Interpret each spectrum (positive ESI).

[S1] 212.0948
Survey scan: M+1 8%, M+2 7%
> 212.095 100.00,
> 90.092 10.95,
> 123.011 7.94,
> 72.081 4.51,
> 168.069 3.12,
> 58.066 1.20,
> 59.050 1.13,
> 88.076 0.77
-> Ion formula C7H18NO4S+; adduct and structure open. Class: Organic sulfonic acids and derivatives. (p = 1.00). Retention 1019 s. Collision energy 35.
Peak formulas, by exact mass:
  212.095 = precursor
  168.069 = C5H14NO3S+
  123.011 = C3H7O3S+
  90.092 = C4H12NO+
  88.076 = C4H10NO+
  72.081 = C4H10N+
  59.050 = C3H7O+
  58.066 = C3H8N+
Candidates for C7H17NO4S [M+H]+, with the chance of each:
  C[N+](C)(CCO)CCCS(=O)(=O)[O-] 0.30
  something else 0.70

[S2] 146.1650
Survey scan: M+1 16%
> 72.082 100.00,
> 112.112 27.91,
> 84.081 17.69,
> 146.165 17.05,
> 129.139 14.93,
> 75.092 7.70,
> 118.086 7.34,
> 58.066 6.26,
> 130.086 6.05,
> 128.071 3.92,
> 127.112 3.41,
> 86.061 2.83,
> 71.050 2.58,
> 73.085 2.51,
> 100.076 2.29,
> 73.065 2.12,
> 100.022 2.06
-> Likely spermidine, NCCCCNCCCN (C7H19N3, [M+H]+). Class: Organonitrogen compounds. A better scan would help confirm this. (p = 0.85). Retention 1045 s. Collision energy 35.
Peak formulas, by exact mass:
  146.165 = precursor
  129.139 = C7H17N2+
  75.092 = C3H11N2+
  72.082 = C4H10N+ (*CCCCN)
  58.066 = C3H8N+
Candidates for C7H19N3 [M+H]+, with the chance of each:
  spermidine, NCCCCNCCCN 0.85
  something else 0.15

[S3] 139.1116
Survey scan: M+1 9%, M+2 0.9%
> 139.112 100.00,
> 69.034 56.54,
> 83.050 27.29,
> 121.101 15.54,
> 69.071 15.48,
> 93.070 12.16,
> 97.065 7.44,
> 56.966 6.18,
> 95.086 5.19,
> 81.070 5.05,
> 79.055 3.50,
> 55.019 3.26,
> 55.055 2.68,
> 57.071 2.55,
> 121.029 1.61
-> [M+H]+ of C9H14O; best candidate, uncertain: Isophorone, CC1=CC(=O)CC(C)(C)C1. Class: Organooxygen compounds. (p = 0.51). Retention 1071 s. Collision energy 35.
Peak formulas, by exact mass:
  139.112 = precursor
  121.101 = C9H13+
  97.065 = C6H9O+
  95.086 = C7H11+
  93.070 = C7H9+
  83.050 = C5H7O+
  81.070 = C6H9+
  79.055 = C6H7+
  69.071 = C5H9+
  69.034 = C4H5O+
  57.071 = C4H9+
  55.055 = C4H7+
  55.019 = C3H3O+
Candidates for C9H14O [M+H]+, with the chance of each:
  Isophorone, CC1=CC(=O)CC(C)(C)C1 0.51
  4-ethyl-3,4-dimethylcyclopent-2-en-1-one, CCC1(C)CC(=O)C=C1C 0.08
  2-ethylidene-4,4-dimethylcyclopentan-1-one, CC=C1CC(C)(C)CC1=O 0.05
  5-ethyl-3-methylcyclohex-2-en-1-one, CCC1CC(=O)C=C(C)C1 0.04
  3,6-dimethylcyclohept-2-en-1-one, CC1=CC(=O)CC(C)CC1 0.04
  something else 0.28

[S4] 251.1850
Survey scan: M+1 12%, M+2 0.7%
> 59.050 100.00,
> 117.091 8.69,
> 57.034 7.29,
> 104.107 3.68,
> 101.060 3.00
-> Tentatively Tetrapropylene glycol, CC(O)COC(C)COC(C)COC(C)CO or a related isomer (C12H26O5, [M+H]+). (p = 0.51). Retention 1179 s. Collision energy 35.
Peak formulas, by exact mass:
  117.091 = C6H13O2+
  59.050 = C3H7O+
  57.034 = C3H5O+
Candidates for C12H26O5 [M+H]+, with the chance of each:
  Tetrapropylene glycol, CC(O)COC(C)COC(C)COC(C)CO 0.32
  CC(O)COCC(C)OC(C)COCC(C)O 0.07
  1-[2-[2-(2-hydroxypropoxy)propoxy]propoxy]propan-2-ol, CC(O)COCC(C)OCC(C)OCC(C)O 0.06
  3-[3-[3-(3-hydroxypropoxy)propoxy]propoxy]propan-1-ol, OCCCOCCCOCCCOCCCO 0.04
  something else 0.51

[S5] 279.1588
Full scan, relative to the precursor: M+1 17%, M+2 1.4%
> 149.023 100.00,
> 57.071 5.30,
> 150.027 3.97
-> Tentatively Dibutyl phthalate, CCCCOC(=O)c1ccccc1C(=O)OCCCC or a related isomer (C16H22O4, [M+H]+). (p = 0.55). Retention 1180 s. Collision energy 35.
Peak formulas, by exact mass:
  149.023 = C8H5O3+
  57.071 = C4H9+
Candidates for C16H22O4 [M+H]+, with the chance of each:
  Dibutyl phthalate, CCCCOC(=O)c1ccccc1C(=O)OCCCC 0.55
  Diisobutyl phthalate, CC(C)COC(=O)c1ccccc1C(=O)OCC(C)C 0.11
  something else 0.34

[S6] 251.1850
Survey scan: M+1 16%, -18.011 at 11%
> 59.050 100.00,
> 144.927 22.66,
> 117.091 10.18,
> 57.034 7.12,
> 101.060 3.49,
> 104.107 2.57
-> Tentatively Tetrapropylene glycol, CC(O)COC(C)COC(C)COC(C)CO or a related isomer (C12H26O5, [M+H]+). (p = 0.51). Retention 1223 s. Collision energy 35.
Peak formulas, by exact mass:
  117.091 = C6H13O2+
  59.050 = C3H7O+
  57.034 = C3H5O+
Candidates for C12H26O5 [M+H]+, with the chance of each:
  Tetrapropylene glycol, CC(O)COC(C)COC(C)COC(C)CO 0.32
  CC(O)COCC(C)OC(C)COCC(C)O 0.07
  1-[2-[2-(2-hydroxypropoxy)propoxy]propoxy]propan-2-ol, CC(O)COCC(C)OCC(C)OCC(C)O 0.06
  3-[3-[3-(3-hydroxypropoxy)propoxy]propoxy]propan-1-ol, OCCCOCCCOCCCOCCCO 0.04
  something else 0.51

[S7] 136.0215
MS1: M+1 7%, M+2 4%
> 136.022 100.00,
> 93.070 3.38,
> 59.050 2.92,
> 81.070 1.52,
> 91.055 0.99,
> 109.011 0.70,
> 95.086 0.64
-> Tentative composition C7H6NS+. The call may need more than this one scan. Retention 1255 s. Collision energy 35.

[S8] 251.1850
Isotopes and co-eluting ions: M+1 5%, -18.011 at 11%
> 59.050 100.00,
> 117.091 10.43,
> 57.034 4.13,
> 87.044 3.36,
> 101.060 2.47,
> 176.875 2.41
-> Tentatively Tetrapropylene glycol, CC(O)COC(C)COC(C)COC(C)CO or a related isomer (C12H26O5, [M+H]+). Class: Organooxygen compounds. (p = 0.51). Retention 1261 s. Collision energy 35.
Peak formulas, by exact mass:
  117.091 = C6H13O2+
  59.050 = C3H7O+
  57.034 = C3H5O+
Candidates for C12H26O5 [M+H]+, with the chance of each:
  Tetrapropylene glycol, CC(O)COC(C)COC(C)COC(C)CO 0.32
  CC(O)COCC(C)OC(C)COCC(C)O 0.07
  1-[2-[2-(2-hydroxypropoxy)propoxy]propoxy]propan-2-ol, CC(O)COCC(C)OCC(C)OCC(C)O 0.06
  3-[3-[3-(3-hydroxypropoxy)propoxy]propoxy]propan-1-ol, OCCCOCCCOCCCOCCCO 0.04
  something else 0.51

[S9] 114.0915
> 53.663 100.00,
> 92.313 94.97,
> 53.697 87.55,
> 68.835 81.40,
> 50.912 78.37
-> Tentative composition C6H12NO+. A better scan would help confirm this. Much of the strong signal is not assigned to this ion. Retention 1264 s. Collision energy 35.

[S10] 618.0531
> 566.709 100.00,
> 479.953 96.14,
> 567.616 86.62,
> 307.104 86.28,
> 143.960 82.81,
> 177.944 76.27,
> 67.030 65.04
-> Reads as inorganic or metal-containing ion. (p = 0.65). Retention 1277 s. Collision energy 35.

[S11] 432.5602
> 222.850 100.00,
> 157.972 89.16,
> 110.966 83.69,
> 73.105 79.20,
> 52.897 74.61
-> Reads as inorganic or metal-containing ion. (p = 0.65). Retention 1285 s. Collision energy 35.

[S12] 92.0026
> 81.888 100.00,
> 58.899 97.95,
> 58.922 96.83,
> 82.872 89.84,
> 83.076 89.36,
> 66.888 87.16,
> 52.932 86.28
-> Reads as inorganic or metal-containing ion. (p = 0.65) The spectrum may be mixed. Retention 1305 s. Collision energy 35.

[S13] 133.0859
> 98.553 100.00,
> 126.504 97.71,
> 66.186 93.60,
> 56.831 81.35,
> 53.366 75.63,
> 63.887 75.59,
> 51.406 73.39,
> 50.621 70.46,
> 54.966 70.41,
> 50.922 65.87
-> Ion C6H13O3+, likely [M+H]+ of C6H12O3; structure open. Much of the strong signal is not assigned to this ion. Retention 1320 s. Collision energy 35.

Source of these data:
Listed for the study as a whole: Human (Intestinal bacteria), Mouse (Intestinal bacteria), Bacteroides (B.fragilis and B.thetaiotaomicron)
Acquired on: Thermo Q-Exactive HF
Treatment: 13C-labelled inulin tracer
Time: 24 h
Material: microbial cells
Method: HILIC-HRMS
This injection: sample source: Human feces
Data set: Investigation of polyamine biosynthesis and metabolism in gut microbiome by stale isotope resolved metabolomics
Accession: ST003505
